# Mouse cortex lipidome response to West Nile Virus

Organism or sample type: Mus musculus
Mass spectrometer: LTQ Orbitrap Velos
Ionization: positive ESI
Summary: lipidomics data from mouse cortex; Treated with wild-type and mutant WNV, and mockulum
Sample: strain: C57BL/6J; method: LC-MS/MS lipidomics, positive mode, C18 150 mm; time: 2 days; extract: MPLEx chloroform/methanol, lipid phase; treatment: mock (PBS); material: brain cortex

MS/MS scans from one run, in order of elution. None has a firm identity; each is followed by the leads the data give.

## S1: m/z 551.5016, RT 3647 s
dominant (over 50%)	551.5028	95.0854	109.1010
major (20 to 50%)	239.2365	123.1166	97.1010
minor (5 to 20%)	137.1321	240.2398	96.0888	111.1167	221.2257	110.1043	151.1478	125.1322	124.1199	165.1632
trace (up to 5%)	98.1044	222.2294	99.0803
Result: Composition C35H67O4+; not identified further.

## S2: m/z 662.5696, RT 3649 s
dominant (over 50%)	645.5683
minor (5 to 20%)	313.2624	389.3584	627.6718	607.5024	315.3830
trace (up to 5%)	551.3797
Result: Best ion formula, uncertain: C41H76NO5+. This scan alone may not settle the call.

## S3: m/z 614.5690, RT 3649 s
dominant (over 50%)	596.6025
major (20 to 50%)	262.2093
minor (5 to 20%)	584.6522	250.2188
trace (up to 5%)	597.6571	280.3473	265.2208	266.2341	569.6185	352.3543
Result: Best ion formula, uncertain: C37H76NO5+. This scan alone may not settle the call. Much of the strong signal is not assigned to this ion.

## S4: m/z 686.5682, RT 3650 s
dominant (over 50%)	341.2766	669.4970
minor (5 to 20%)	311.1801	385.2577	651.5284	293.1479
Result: Best ion formula, uncertain: C43H76NO5+. This scan alone may not settle the call. Much of the strong signal is not assigned to this ion.

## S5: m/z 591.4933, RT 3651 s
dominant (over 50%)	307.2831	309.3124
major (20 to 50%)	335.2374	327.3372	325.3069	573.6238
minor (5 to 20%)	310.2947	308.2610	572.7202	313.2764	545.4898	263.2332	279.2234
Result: Composition C35H68NaO5+; not identified further. This ion alone may not settle the call.

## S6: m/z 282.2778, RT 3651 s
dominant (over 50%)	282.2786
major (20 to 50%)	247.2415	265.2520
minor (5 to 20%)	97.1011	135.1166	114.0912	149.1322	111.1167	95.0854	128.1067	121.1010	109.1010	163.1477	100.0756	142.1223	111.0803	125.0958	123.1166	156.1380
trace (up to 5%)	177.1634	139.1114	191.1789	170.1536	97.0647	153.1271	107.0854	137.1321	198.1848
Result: Mass differences fit NH3 to 265.2520, H2O + NH3 to 247.2415. A weak lead: FA 18:1 amide, C18H35NO, [M+H]+.

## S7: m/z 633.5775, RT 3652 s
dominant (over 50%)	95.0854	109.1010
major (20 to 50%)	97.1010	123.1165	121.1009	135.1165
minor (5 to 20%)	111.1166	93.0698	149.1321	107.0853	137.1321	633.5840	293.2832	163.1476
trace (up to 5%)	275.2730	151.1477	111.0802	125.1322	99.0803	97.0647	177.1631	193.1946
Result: Best ion formula, uncertain: C41H77O4+.

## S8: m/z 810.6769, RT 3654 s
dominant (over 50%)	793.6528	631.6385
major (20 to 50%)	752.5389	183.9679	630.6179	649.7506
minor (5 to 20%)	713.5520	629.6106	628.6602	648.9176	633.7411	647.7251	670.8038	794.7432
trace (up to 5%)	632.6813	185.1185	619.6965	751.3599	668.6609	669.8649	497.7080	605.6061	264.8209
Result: Mass differences fit NH3 to 793.6528, C6H12O6 to 630.6179. Best ion formula, uncertain: C48H92NO8+.
